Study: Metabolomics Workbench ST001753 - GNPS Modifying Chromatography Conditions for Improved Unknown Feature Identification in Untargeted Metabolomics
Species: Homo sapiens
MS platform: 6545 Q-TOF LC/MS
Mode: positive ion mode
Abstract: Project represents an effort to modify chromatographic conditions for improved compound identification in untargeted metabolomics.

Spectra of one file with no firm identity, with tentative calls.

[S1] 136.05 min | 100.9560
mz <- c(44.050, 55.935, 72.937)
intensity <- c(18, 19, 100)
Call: Likely inorganic or metal-containing ion. Estimated probability 0.80.

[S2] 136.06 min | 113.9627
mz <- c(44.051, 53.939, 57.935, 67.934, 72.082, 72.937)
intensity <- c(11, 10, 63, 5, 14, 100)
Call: Likely inorganic or metal-containing ion. Estimated probability 0.80.

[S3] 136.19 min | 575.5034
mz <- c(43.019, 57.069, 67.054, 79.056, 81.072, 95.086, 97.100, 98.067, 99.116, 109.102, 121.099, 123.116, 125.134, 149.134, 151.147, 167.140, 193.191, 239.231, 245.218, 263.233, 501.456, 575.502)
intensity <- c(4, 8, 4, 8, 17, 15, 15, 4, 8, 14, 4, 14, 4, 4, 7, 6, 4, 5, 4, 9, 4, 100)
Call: Best ion formula, uncertain: C37H67O4+.

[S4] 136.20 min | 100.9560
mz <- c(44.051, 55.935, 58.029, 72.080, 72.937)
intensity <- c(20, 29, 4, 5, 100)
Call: Likely inorganic or metal-containing ion. Estimated probability 0.80.

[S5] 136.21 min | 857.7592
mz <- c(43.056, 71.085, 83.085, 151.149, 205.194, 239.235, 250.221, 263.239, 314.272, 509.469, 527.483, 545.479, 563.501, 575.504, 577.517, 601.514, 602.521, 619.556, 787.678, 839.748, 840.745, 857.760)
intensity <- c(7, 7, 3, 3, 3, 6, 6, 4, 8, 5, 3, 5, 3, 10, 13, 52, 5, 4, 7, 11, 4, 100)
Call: The ion is C55H101O6+.

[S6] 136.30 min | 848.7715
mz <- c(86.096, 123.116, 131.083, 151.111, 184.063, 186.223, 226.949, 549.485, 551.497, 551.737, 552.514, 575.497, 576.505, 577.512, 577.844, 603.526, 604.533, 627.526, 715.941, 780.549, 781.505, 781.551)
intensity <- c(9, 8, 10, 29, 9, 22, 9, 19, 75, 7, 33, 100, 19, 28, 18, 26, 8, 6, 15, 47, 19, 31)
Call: Best ion formula, uncertain: C53H102NO6+. Some main peaks are unassigned, so the spectrum may be mixed.

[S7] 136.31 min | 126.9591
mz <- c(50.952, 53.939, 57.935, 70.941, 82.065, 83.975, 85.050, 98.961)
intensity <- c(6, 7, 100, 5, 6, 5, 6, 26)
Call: Likely inorganic or metal-containing ion. Estimated probability 0.80.

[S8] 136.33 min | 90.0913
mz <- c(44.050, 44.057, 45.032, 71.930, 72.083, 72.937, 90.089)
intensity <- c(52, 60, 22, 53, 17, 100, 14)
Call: The ion is C4H12NO+. A better scan would help confirm this. Some main peaks are unassigned, so the spectrum may be mixed.

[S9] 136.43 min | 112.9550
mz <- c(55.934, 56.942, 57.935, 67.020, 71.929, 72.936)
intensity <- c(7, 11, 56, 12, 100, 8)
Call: Likely inorganic or metal-containing ion. Estimated probability 0.80.

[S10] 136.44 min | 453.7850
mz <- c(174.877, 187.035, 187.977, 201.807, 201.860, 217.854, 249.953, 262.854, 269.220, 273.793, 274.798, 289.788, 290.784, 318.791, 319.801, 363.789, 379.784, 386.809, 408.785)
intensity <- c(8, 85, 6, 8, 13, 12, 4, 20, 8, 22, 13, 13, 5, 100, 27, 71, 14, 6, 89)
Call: Likely inorganic or metal-containing ion. Estimated probability 0.80.

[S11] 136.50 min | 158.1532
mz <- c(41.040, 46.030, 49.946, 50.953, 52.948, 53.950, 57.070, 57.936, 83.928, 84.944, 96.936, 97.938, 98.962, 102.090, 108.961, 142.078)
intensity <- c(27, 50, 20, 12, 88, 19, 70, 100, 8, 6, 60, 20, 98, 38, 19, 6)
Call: Precursor loses C4H8 to 102.090. Small ions: 57.070 C4H9+. Formula: undetermined. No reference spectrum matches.

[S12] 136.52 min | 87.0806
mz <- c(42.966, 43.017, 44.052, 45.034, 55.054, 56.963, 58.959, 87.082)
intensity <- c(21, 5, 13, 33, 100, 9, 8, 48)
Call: Ion C5H11O+, likely [M+H]+ of C5H10O; structure open. A better scan would help confirm this. Estimated probability 0.80.
Candidates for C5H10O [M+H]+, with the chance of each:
2-Pentanone, CCCC(C)=O: 0.24
none of these: 0.76
Annotated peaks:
55.054 C4H7+ loss of CH4O
45.034 C2H5O+ loss of C3H6
43.017 C2H3O+ loss of C3H8

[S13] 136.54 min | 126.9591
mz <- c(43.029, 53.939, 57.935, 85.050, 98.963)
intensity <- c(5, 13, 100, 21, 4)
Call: Likely inorganic or metal-containing ion. Estimated probability 0.80.

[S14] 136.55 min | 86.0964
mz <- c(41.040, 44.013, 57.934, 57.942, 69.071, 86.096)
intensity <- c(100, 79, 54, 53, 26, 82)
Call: The ion is C5H12N+. A better scan would help confirm this.

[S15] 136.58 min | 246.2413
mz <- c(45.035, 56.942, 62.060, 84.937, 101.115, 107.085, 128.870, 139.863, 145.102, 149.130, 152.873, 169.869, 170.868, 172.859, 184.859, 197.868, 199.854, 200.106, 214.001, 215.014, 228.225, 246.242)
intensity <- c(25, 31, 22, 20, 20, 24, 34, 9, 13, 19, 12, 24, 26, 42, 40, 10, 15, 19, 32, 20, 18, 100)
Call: Small ions: 62.060 C2H8NO+. Formula: undetermined. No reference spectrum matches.

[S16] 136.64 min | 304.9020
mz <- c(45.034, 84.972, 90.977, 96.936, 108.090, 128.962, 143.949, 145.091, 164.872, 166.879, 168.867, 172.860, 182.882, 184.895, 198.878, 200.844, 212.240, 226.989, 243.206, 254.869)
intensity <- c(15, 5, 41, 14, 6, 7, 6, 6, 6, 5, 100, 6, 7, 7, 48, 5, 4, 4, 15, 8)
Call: Likely inorganic or metal-containing ion. Estimated probability 0.80.

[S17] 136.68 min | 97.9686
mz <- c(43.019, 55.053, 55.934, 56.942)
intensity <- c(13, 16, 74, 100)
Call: Likely inorganic or metal-containing ion. Estimated probability 0.80.

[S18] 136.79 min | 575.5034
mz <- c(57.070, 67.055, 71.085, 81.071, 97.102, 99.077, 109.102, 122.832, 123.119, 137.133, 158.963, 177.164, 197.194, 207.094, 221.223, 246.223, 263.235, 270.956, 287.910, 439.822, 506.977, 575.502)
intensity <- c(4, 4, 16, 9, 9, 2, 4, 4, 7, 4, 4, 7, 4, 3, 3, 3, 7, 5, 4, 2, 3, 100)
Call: Best ion formula, uncertain: C37H67O4+.

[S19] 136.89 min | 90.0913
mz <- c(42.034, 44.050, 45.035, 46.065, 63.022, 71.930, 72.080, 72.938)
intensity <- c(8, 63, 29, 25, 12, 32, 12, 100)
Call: Best ion formula, uncertain: C4H12NO+. This spectrum alone may not be enough to confirm it. Some main peaks are unassigned, so the spectrum may be mixed.

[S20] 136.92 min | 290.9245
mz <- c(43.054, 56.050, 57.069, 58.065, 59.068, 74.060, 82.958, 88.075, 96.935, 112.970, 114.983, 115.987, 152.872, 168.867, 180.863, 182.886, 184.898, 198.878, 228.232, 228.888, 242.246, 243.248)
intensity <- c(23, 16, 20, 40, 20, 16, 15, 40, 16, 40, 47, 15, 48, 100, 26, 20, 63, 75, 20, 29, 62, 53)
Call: Small ions: 74.060 C3H8NO+, 58.065 C3H8N+, 56.050 C3H6N+, 43.054 C3H7+. Formula: undetermined. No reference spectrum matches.

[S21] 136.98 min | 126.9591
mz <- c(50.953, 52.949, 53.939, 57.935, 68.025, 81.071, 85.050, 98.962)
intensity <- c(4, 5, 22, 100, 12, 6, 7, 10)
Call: Likely inorganic or metal-containing ion. Estimated probability 0.80.

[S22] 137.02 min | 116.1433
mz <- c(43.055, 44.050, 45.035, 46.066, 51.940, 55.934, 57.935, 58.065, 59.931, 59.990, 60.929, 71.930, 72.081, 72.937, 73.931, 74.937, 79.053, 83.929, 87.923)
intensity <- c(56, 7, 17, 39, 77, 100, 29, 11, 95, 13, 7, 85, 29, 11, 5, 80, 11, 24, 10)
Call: Ion C7H18N+, likely [M+H]+ of C7H17N; structure open. Some main peaks are unassigned, so the spectrum may be mixed.
